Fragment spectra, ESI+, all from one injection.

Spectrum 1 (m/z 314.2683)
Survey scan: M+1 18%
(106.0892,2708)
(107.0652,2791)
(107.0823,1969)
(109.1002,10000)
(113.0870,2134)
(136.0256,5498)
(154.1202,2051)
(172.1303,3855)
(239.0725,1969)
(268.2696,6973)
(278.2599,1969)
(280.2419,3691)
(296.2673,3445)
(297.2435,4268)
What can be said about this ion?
Neutral losses: NH3 to 297.2435. Ion formula C18H36NO3+; adduct and structure open. Much of the strong signal is not assigned to this ion. tR 73 s. Energy setting: 20.

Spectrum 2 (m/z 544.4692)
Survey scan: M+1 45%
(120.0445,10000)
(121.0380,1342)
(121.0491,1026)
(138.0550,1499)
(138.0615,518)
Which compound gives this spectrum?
Ion formula probably C35H62NO3+. Class: Benzene and substituted derivatives. Confidence 0.61. tR 321 s. Energy setting: 20.
Possible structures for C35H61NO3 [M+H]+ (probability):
  2-(octacosanoylamino)benzoic acid, CCCCCCCCCCCCCCCCCCCCCCCCCCCC(=O)Nc1ccccc1C(=O)O: 0.16
  not listed: 0.84

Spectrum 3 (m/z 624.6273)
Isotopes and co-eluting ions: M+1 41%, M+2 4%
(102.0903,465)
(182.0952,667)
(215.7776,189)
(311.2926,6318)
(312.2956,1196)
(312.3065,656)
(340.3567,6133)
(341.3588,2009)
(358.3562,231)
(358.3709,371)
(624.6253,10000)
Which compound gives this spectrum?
Tentatively 2-[2-hydroxyethyl(octadecyl)amino]ethyl octadecanoate, CCCCCCCCCCCCCCCCCCN(CCO)CCOC(=O)CCCCCCCCCCCCCCCCC or a related isomer (C40H81NO3, [M+H]+). Class: Fatty Acyls. Confidence 0.69. tR 323 s. Energy setting: 20.
Possible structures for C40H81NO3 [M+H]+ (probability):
  2-[2-hydroxyethyl(octadecyl)amino]ethyl octadecanoate, CCCCCCCCCCCCCCCCCCN(CCO)CCOC(=O)CCCCCCCCCCCCCCCCC: 0.69
  not listed: 0.31

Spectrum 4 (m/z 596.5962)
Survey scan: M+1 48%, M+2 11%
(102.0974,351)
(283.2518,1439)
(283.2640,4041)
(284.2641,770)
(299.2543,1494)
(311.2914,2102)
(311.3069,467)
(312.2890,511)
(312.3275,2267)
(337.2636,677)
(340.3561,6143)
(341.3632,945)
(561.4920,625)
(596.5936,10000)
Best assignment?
Ion formula probably C38H78NO3+. Confidence 0.59. tR 289 s. Energy setting: 20.

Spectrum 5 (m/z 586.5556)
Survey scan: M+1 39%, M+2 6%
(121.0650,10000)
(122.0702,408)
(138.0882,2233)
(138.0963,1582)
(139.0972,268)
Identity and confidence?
Formula candidates: C39H72NO2+ (score 0.53, explains 41%). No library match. tR 343 s. Energy setting: 20.

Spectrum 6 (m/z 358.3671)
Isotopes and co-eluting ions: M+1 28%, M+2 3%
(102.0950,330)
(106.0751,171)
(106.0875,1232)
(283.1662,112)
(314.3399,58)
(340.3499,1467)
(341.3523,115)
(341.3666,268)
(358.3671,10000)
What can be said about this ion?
Ion formula C22H48NO2+; adduct and structure open. A better scan would help confirm this. tR 127 s. Energy setting: 20.

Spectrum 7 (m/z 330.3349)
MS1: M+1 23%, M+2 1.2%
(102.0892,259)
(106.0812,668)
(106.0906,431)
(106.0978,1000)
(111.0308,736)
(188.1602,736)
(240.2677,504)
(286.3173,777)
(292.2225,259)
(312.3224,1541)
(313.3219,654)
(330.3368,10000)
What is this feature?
Ion formula probably C20H44NO2+. A better scan would help confirm this. tR 97 s. Energy setting: 20.

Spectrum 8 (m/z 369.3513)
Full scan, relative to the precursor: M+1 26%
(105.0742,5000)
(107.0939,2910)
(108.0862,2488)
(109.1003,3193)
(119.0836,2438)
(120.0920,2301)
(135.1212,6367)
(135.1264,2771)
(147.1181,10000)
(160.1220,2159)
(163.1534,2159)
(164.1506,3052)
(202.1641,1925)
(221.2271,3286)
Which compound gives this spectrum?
Ion formula probably C27H45+. Possibly formed in the source. Much of the strong signal is not assigned to this ion. tR 536 s. Energy setting: 20.

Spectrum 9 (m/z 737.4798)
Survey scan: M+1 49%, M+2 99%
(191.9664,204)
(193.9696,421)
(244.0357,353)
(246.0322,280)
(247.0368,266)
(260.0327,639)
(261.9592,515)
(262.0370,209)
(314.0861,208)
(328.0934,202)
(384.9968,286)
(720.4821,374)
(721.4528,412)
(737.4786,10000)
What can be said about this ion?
No confident formula. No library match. tR 382 s. Energy setting: 20.

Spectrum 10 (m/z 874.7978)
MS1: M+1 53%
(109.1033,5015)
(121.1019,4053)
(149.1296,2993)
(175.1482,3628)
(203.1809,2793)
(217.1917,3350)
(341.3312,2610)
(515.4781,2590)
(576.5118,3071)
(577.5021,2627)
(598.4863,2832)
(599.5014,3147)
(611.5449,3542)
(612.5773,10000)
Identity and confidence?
Small ions: 121.1019 C9H13+. No confident formula. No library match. tR 475 s. Energy setting: 20.

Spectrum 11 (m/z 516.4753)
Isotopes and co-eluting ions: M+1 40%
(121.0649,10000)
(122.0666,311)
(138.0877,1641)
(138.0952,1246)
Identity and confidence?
Formula candidates: C34H62NO2+ (score 0.69, explains 47%). Top candidate: [M+H]+ of C34H61NO2. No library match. tR 271 s. Energy setting: 20.

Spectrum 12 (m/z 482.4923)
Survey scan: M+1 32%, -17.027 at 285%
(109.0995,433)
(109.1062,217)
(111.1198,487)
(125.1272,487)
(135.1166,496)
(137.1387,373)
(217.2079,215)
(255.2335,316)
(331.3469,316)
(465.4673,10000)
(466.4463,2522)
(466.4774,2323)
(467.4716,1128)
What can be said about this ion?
Neutral losses: NH3 to 465.4673. Formula candidates: C31H64NO2+ (score 0.84, explains 45%). Top candidate: [M+H]+ of C31H63NO2. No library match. tR 289 s. Energy setting: 20.

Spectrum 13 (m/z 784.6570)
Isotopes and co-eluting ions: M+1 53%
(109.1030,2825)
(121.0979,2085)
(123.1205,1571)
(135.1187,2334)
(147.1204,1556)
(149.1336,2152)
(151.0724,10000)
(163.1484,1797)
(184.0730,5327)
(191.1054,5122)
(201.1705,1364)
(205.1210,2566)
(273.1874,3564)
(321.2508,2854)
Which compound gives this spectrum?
Small ions: 163.1484 C12H19+, 149.1336 C11H17+. No confident formula. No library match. tR 325 s. Energy setting: 20.

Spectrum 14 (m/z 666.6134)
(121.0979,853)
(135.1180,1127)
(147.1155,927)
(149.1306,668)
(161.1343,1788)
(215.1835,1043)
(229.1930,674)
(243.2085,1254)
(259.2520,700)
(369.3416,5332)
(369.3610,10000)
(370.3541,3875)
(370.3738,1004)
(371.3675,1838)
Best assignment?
Ion formula probably C45H80NO2+. Confidence 0.68. tR 536 s. Energy setting: 20.

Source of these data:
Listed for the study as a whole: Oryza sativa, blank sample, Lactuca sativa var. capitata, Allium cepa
Mass spectrometer: Waters Xevo G2 Q-Tof
This injection: organism: Allium fistulosum; tissue: leaf, stem
Title: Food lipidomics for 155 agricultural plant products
